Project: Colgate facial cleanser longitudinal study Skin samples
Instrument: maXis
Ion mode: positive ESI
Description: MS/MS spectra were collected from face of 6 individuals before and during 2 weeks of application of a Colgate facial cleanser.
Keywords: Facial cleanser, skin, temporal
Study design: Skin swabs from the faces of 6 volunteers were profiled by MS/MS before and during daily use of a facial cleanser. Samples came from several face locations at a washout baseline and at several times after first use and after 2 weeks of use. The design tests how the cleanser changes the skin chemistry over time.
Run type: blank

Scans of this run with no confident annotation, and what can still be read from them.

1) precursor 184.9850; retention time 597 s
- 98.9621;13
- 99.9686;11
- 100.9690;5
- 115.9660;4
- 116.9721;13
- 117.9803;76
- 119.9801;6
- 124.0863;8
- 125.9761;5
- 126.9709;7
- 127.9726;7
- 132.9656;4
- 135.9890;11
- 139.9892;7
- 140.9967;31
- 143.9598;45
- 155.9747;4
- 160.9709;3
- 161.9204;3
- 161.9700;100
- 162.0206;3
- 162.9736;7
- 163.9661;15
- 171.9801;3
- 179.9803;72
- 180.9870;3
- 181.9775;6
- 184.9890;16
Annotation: Likely inorganic or metal-containing ion.

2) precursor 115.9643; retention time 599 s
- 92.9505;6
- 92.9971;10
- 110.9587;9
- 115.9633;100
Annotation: Likely inorganic or metal-containing ion. This scan alone may not settle the call.

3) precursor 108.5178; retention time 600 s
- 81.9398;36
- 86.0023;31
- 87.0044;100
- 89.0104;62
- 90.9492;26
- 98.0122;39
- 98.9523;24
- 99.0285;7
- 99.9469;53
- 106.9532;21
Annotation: Likely inorganic or metal-containing ion. This scan alone may not settle the call.

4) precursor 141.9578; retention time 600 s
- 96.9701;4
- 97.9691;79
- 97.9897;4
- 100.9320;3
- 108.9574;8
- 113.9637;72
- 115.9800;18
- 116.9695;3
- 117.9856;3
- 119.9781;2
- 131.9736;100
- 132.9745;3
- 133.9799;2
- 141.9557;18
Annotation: Likely inorganic or metal-containing ion.
